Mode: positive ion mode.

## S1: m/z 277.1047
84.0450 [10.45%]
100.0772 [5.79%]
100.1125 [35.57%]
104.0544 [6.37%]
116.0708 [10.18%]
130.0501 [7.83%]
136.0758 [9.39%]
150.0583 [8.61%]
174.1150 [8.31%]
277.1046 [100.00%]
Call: Small ions: 130.0501 C5H8NO3+, 116.0708 C5H10NO2+, 100.1125 C6H14N+, 84.0450 C4H6NO+. Retention time: 44 s.

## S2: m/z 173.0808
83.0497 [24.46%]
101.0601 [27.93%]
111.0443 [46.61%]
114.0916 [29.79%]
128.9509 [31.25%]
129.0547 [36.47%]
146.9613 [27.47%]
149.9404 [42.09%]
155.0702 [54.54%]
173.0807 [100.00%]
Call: Tentative composition C8H13O4+. May be an in-source fragment. Retention time: 45 s.

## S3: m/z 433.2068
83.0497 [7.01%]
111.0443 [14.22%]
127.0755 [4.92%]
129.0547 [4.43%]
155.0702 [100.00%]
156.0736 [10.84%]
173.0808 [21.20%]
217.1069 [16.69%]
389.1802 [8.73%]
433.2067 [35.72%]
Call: [M+H]+ of C20H32O10; best candidate, uncertain: 1,4,7,14,17,20-hexaoxacyclohexacosane-8,13,21,26-tetrone, O=C1CCCCC(=O)OCCOCCOC(=O)CCCCC(=O)OCCOCCO1. Class: Carboxylic acids and derivatives. (p = 0.67). Retention time: 45 s.
Peak assignments: m/z 83.0497 C5H7O+; m/z 111.0443 C6H7O2+; m/z 127.0755 C7H11O2+; m/z 129.0547 C6H9O3+; m/z 173.0808 C8H13O4+; m/z 217.1069 C10H17O5+; m/z 389.1802 C18H29O9+ loss of C2H4O; m/z 433.2067 precursor
Structure candidates for C20H32O10 [M+H]+, most likely first: 1,4,7,14,17,20-hexaoxacyclohexacosane-8,13,21,26-tetrone, O=C1CCCCC(=O)OCCOCCOC(=O)CCCCC(=O)OCCOCCO1: 67%; not listed: 33%

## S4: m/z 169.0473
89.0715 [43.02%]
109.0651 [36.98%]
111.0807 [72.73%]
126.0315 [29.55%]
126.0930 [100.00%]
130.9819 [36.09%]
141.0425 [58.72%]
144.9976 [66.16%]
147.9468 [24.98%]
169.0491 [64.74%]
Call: Small ions: 89.0715 C3H9N2O+. Retention time: 46 s.

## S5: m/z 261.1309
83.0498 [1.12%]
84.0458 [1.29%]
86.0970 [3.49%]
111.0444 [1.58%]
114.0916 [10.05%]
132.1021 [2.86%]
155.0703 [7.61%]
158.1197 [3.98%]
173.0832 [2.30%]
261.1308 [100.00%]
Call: Small ions: 114.0916 C6H12NO+, 86.0970 C5H12N+, 83.0498 C5H7O+. Retention time: 46 s.

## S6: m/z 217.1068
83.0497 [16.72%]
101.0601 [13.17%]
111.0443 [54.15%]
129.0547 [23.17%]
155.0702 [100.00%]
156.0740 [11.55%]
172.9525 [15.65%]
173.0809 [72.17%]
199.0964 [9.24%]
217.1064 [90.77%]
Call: [M+H]+ of C10H16O5; best candidate, uncertain: Lactone G (AA-DEG), O=C1CCCCC(=O)OCCOCCO1. (p = 0.62). Retention time: 46 s.
Peak assignments: m/z 83.0497 C5H7O+; m/z 101.0601 C5H9O2+; m/z 111.0443 C6H7O2+; m/z 129.0547 C6H9O3+ loss of C4H8O2; m/z 173.0809 C8H13O4+ loss of C2H4O; m/z 199.0964 C10H15O4+ loss of H2O; m/z 217.1064 precursor
Structure candidates for C10H16O5 [M+H]+, most likely first: Lactone G (AA-DEG), O=C1CCCCC(=O)OCCOCCO1: 62%; not listed: 38%

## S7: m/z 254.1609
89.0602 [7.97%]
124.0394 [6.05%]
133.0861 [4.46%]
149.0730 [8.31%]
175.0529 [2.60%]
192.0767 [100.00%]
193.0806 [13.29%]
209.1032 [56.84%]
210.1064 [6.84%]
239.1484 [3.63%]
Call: Neutral losses: C2H7N to 209.1032. Small ions: 89.0602 C4H9O2+. Retention time: 47 s.

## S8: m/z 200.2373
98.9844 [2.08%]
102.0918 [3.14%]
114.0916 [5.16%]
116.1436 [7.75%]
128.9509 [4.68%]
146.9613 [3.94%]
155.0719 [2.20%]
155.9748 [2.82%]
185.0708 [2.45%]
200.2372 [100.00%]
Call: Composition C13H30N+; not identified further. Retention time: 47 s.

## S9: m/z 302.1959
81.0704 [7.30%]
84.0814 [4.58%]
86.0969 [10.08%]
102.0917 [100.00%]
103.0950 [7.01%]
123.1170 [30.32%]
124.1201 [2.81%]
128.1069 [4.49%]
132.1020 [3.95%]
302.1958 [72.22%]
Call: [M+H]+ of C15H27NO5; best candidate, uncertain: CC1(C)CC(OC(=O)CCC(=O)O)CC(C)(C)N1CCO. (p = 0.65). Retention time: 47 s.
Peak assignments: m/z 81.0704 C6H9+; m/z 84.0814 C5H10N+; m/z 86.0969 C5H12N+; m/z 102.0917 C5H12NO+; m/z 123.1170 C9H15+; m/z 128.1069 C7H14NO+; m/z 302.1958 precursor
Structure candidates for C15H27NO5 [M+H]+, most likely first: CC1(C)CC(OC(=O)CCC(=O)O)CC(C)(C)N1CCO: 65%; CC1(C)CC(O)CC(C)(C)N1CCOC(=O)CCC(=O)O: 5%; CCON1C(C)(C)CC(OC(=O)CCC(=O)O)CC1(C)C: 4%; CC(O)N1C(C)(C)CC(OC(=O)CCC(=O)O)CC1(C)C: 3%; not listed: 23%

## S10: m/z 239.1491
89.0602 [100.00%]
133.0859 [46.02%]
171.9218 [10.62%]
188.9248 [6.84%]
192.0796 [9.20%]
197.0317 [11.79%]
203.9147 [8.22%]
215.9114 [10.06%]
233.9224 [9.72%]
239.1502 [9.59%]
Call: Tentatively pentaethylene glycol, OCCOCCOCCOCCOCCO or a related isomer (C10H22O6, [M+H]+). Class: Organooxygen compounds. (p = 0.69). Retention time: 48 s.
Peak assignments: m/z 89.0602 C4H9O2+; m/z 239.1502 precursor
Structure candidates for C10H22O6 [M+H]+, most likely first: pentaethylene glycol, OCCOCCOCCOCCOCCO: 43%; 2-[2-[1-[2-(2-hydroxyethoxy)ethoxy]ethoxy]ethoxy]ethanol, CC(OCCOCCO)OCCOCCO: 3%; not listed: 54%

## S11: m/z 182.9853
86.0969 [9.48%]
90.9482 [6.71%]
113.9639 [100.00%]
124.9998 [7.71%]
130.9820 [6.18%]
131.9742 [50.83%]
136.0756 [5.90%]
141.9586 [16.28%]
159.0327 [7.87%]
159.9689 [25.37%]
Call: Reads as inorganic or metal-containing ion. (p = 0.80). Retention time: 48 s.

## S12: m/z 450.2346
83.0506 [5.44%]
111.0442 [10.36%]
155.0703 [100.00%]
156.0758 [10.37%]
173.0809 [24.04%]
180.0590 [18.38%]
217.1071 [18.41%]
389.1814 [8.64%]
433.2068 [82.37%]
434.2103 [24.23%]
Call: [M+NH4]+ of C20H32O10, probably 1,4,7,14,17,20-hexaoxacyclohexacosane-8,13,21,26-tetrone, O=C1CCCCC(=O)OCCOCCOC(=O)CCCCC(=O)OCCOCCO1. Class: Carboxylic acids and derivatives. (p = 0.73). Retention time: 48 s.
Peak assignments: m/z 111.0442 C6H7O2+; m/z 173.0809 C8H13O4+; m/z 217.1071 C10H17O5+; m/z 389.1814 C18H29O9+ loss of C2H7NO; m/z 433.2068 C20H33O10+ loss of NH3
Structure candidates for C20H32O10 [M+NH4]+, most likely first: 1,4,7,14,17,20-hexaoxacyclohexacosane-8,13,21,26-tetrone, O=C1CCCCC(=O)OCCOCCOC(=O)CCCCC(=O)OCCOCCO1: 73%; not listed: 27%

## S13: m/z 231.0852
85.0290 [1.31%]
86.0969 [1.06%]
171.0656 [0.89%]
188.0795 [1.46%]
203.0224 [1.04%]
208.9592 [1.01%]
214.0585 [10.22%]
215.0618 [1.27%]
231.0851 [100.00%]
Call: Tentative composition C9H12N4NaO2+. (p = 0.57). Retention time: 49 s.
Peak assignments: m/z 85.0290 C4H5O2+; m/z 188.0795 C8H11N3NaO+ loss of HNCO; m/z 214.0585 C9H9N3NaO2+ loss of NH3; m/z 231.0851 precursor

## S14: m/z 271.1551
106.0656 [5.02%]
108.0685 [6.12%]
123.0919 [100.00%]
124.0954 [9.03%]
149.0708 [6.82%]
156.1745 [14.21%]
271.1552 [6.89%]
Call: Tentative composition C15H19N4O+. (p = 0.70). Retention time: 49 s.
Peak assignments: m/z 106.0656 C7H8N+; m/z 123.0919 C7H11N2+; m/z 149.0708 C8H9N2O+; m/z 271.1552 precursor
Structure candidates for C15H18N4O [M+H]+, most likely first: 1,3-bis(5-amino-2-methylphenyl)urea, Cc1ccc(N)cc1NC(=O)Nc1cc(N)ccc1C: 45%; 1,3-bis(3-amino-4-methylphenyl)urea, Cc1ccc(NC(=O)Nc2ccc(C)c(N)c2)cc1N: 5%; 1,3-bis(3-amino-2-methylphenyl)urea, Cc1c(N)cccc1NC(=O)Nc1cccc(N)c1C: 3%; not listed: 47%

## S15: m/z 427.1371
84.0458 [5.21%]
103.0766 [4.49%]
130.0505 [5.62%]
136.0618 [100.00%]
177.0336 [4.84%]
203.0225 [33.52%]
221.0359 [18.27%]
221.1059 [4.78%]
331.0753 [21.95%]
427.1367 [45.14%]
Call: Tentative composition C18H28KO9+. Another ion of the same compound would help confirm this. Much of the strong signal is not assigned to this ion. Retention time: 49 s.

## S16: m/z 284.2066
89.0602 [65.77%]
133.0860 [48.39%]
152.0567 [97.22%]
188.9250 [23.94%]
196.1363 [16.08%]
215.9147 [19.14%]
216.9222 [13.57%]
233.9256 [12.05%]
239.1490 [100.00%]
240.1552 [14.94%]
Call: Tentative composition C12H30NO6+. Class: Organooxygen compounds. This scan alone may not settle the call. (p = 0.80). Retention time: 50 s.
Peak assignments: m/z 89.0602 C4H9O2+; m/z 152.0567 C4H10NO5+; m/z 239.1490 C10H23O6+ loss of C2H7N

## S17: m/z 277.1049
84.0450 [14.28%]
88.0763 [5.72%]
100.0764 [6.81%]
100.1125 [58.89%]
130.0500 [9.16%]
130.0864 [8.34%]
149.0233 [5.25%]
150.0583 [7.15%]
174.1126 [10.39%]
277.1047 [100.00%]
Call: Small ions: 130.0500 C5H8NO3+, 100.1125 C6H14N+, 100.0764 C5H10NO+, 88.0763 C4H10NO+, 84.0450 C4H6NO+. Retention time: 51 s.

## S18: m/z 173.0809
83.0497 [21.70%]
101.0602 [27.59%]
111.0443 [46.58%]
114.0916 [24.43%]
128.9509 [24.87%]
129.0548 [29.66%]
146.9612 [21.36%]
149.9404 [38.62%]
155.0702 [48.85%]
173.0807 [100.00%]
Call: Tentative composition C8H13O4+. May be an in-source fragment. Retention time: 51 s.

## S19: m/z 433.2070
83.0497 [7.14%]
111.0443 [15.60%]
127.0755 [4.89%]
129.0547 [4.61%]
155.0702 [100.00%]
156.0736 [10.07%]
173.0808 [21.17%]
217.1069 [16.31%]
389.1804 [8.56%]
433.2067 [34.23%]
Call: [M+H]+ of C20H32O10; best candidate, uncertain: 1,4,7,14,17,20-hexaoxacyclohexacosane-8,13,21,26-tetrone, O=C1CCCCC(=O)OCCOCCOC(=O)CCCCC(=O)OCCOCCO1. Class: Carboxylic acids and derivatives. (p = 0.67). Retention time: 51 s.
Peak assignments: m/z 83.0497 C5H7O+; m/z 111.0443 C6H7O2+; m/z 127.0755 C7H11O2+; m/z 129.0547 C6H9O3+; m/z 173.0808 C8H13O4+; m/z 217.1069 C10H17O5+; m/z 389.1804 C18H29O9+ loss of C2H4O; m/z 433.2067 precursor
Structure candidates for C20H32O10 [M+H]+, most likely first: 1,4,7,14,17,20-hexaoxacyclohexacosane-8,13,21,26-tetrone, O=C1CCCCC(=O)OCCOCCOC(=O)CCCCC(=O)OCCOCCO1: 67%; not listed: 33%

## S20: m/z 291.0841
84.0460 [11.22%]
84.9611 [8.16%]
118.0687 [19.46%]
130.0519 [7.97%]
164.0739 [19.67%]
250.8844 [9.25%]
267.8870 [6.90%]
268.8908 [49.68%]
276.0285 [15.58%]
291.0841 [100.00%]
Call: Not annotated. Retention time: 52 s.

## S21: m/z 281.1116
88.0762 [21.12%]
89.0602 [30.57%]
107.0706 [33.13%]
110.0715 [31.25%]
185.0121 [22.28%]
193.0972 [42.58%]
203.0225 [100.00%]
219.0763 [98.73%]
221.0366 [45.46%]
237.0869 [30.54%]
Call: Tentative composition C13H17N2O5+. This scan alone may not settle the call. (p = 0.61). Retention time: 52 s.
Peak assignments: m/z 88.0762 C4H10NO+; m/z 89.0602 C4H9O2+; m/z 107.0706 C4H11O3+; m/z 193.0972 C10H13N2O2+ loss of C3H4O3; m/z 219.0763 C11H11N2O3+ loss of C2H6O2; m/z 237.0869 C11H13N2O4+ loss of C2H4O
Structure candidates for C13H18N2O6 [M+H-H2O]+, most likely first: Cc1ccc(NC(=O)OCCO)cc1NC(=O)OCCO: 14%; not listed: 86%

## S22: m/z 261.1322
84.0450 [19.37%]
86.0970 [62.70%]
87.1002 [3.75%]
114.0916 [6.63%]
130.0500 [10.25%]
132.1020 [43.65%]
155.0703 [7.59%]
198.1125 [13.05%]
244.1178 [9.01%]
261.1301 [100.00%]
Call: Small ions: 86.0970 C5H12N+, 84.0450 C4H6NO+. Retention time: 52 s.

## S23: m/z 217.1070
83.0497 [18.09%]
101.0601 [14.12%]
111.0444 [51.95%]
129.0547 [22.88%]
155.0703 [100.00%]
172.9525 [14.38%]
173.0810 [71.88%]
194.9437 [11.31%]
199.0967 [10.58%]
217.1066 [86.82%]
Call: [M+H]+ of C10H16O5; best candidate, uncertain: Lactone G (AA-DEG), O=C1CCCCC(=O)OCCOCCO1. (p = 0.62). Retention time: 52 s.
Peak assignments: m/z 83.0497 C5H7O+; m/z 101.0601 C5H9O2+; m/z 111.0444 C6H7O2+; m/z 129.0547 C6H9O3+ loss of C4H8O2; m/z 173.0810 C8H13O4+ loss of C2H4O; m/z 199.0967 C10H15O4+ loss of H2O; m/z 217.1066 precursor
Structure candidates for C10H16O5 [M+H]+, most likely first: Lactone G (AA-DEG), O=C1CCCCC(=O)OCCOCCO1: 62%; not listed: 38%

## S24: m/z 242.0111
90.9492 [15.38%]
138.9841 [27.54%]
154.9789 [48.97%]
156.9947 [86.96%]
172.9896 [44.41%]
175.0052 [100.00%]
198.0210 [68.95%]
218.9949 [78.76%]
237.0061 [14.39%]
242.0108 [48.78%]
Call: Probably not a sample metabolite as such: iron adduct ion, FeC8H12NO4+. (p = 0.91). Retention time: 53 s.

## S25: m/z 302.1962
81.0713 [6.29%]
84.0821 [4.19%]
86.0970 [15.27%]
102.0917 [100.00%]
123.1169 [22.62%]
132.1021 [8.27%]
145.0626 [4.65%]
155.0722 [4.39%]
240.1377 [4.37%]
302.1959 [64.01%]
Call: [M+H]+ of C15H27NO5; best candidate, uncertain: CC1(C)CC(OC(=O)CCC(=O)O)CC(C)(C)N1CCO. This scan alone may not settle the call. (p = 0.60). Retention time: 54 s.
Peak assignments: m/z 86.0970 C5H12N+; m/z 102.0917 C5H12NO+; m/z 123.1169 C9H15+; m/z 132.1021 C6H14NO2+; m/z 302.1959 precursor
Structure candidates for C15H27NO5 [M+H]+, most likely first: CC1(C)CC(OC(=O)CCC(=O)O)CC(C)(C)N1CCO: 60%; CC1(C)CC(O)CC(C)(C)N1CCOC(=O)CCC(=O)O: 4%; CCON1C(C)(C)CC(OC(=O)CCC(=O)O)CC1(C)C: 3%; CC(O)N1C(C)(C)CC(OC(=O)CCC(=O)O)CC1(C)C: 3%; not listed: 30%

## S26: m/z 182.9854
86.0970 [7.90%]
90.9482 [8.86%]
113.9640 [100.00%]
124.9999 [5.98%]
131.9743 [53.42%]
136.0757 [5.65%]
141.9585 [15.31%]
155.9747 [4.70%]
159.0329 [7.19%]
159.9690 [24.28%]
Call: Reads as inorganic or metal-containing ion. (p = 0.80). Retention time: 54 s.

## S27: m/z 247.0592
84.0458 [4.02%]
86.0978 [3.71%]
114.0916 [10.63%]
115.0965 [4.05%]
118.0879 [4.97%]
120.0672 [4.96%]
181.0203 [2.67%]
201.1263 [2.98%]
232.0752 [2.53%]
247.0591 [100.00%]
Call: Not annotated. Retention time: 54 s.

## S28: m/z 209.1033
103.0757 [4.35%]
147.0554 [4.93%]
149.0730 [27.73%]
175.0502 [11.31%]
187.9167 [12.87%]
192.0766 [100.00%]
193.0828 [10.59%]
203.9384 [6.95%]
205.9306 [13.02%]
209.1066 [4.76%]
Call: Tentative composition C9H13N4O2+. This scan alone may not settle the call. (p = 0.90). Retention time: 55 s.
Peak assignments: m/z 103.0757 C5H11O2+; m/z 147.0554 C8H7N2O+ loss of CH6N2O; m/z 192.0766 C9H10N3O2+ loss of NH3
Structure candidates for C9H12N4O2 [M+H]+, most likely first: [3-(carbamoylamino)-4-methylphenyl]urea, Cc1ccc(NC(N)=O)cc1NC(N)=O: 33%; not listed: 67%

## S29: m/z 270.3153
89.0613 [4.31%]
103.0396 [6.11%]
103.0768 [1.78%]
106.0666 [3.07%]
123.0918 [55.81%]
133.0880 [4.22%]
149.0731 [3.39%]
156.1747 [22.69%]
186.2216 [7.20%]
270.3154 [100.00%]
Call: Tentative composition C18H40N+. This scan alone may not settle the call. Retention time: 55 s.

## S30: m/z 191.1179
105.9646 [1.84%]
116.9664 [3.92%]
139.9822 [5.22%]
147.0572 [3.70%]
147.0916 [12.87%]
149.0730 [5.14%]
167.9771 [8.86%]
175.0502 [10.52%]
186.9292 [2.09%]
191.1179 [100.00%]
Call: Tentative composition C11H15N2O+. This scan alone may not settle the call. Retention time: 56 s.

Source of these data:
Species: Homo sapiens
Instrument: Q Exactive
Preparation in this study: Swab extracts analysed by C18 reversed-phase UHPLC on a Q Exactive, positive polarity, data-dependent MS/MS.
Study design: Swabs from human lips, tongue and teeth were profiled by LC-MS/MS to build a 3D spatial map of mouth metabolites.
Method: C18 RP-UHPLC, Q Exactive, positive mode
Material: mouth swab
Title: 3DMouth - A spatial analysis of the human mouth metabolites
Tags: Human, Swab, Mouth, Teeth
